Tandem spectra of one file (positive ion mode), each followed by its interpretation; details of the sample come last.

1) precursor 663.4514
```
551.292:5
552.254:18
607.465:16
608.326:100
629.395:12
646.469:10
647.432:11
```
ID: The ion is C42H64O4P+. This scan alone may not settle the call. Much of the strong signal is not assigned to this ion. Retention 2038 s.

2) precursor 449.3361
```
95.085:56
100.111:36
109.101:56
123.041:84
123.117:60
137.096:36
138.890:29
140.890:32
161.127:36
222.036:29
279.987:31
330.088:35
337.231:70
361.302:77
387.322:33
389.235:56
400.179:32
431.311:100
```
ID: Ion formula probably C26H45N2O4+. This scan alone may not settle the call. Retention 2008 s.

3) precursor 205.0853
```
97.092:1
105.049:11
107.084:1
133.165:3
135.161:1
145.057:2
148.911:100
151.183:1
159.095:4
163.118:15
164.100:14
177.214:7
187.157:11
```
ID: Ion formula probably C12H13O3+. This scan alone may not settle the call. Much of the strong signal is not assigned to this ion. Retention 2027 s.

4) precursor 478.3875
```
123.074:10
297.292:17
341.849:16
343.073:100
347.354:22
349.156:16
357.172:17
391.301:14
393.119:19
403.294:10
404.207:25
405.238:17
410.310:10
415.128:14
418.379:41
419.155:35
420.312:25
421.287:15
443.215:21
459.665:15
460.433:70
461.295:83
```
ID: Ion formula probably C29H52NO4+. This scan alone may not settle the call. Much of the strong signal is not assigned to this ion. Retention 2022 s.

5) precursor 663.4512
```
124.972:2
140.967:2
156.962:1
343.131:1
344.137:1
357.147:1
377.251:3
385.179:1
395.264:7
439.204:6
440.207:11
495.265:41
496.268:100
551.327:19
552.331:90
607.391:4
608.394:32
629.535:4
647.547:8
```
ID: [M+H]+ of C42H63O4P, probably Tris(2,4-di-tert-butylphenyl)phosphate, CC(C)(C)c1ccc(OP(=O)(Oc2ccc(C(C)(C)C)cc2C(C)(C)C)Oc2ccc(C(C)(C)C)cc2C(C)(C)C)c(C(C)(C)C)c1. Retention 2019 s.

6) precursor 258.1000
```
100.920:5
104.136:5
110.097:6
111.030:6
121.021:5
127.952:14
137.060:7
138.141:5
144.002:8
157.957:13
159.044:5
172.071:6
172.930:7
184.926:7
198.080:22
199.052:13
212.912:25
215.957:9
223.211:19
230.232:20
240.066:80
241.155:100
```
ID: Mass differences fit C2H4O2 to 198.080. Low-mass fragments fit 110.097 C7H12N+. Formula: undetermined. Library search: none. Retention 2011 s.

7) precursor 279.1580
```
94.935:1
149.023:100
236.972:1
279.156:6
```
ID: Likely formula C16H22O4 ([M+H]+, ion C16H23O4+). (p = 0.82). Retention 2012 s.
Chance of each structure for C16H22O4 [M+H]+: Octyl hydrogen phthalate, CCCCCCCCOC(=O)c1ccccc1C(=O)O (0.25) | Diisobutyl phthalate, CC(C)COC(=O)c1ccccc1C(=O)OCC(C)C (0.06) | Dibutyl phthalate, CCCCOC(=O)c1ccccc1C(=O)OCCCC (0.06) | something else (0.63)
Peak assignments: 149.023 C8H5O3+ (C8H18O lost)

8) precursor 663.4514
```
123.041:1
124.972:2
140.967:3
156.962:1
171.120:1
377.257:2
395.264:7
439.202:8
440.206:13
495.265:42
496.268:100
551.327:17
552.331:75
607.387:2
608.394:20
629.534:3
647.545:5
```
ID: [M+H]+ of C42H63O4P, probably Tris(2,4-di-tert-butylphenyl)phosphate, CC(C)(C)c1ccc(OP(=O)(Oc2ccc(C(C)(C)C)cc2C(C)(C)C)Oc2ccc(C(C)(C)C)cc2C(C)(C)C)c(C(C)(C)C)c1. Retention 2037 s.

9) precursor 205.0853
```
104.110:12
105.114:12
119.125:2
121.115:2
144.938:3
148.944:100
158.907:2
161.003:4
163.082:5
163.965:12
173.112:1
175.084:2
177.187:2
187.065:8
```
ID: Ion formula probably C12H13O3+. This scan alone may not settle the call. Much of the strong signal is not assigned to this ion. Retention 2040 s.

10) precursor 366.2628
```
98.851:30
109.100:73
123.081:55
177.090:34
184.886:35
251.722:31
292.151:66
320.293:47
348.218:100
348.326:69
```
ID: Ion formula probably C21H36NO4+. This scan alone may not settle the call. Retention 2034 s.

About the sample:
Mass spectrometer: LTQ Velos ETD
Run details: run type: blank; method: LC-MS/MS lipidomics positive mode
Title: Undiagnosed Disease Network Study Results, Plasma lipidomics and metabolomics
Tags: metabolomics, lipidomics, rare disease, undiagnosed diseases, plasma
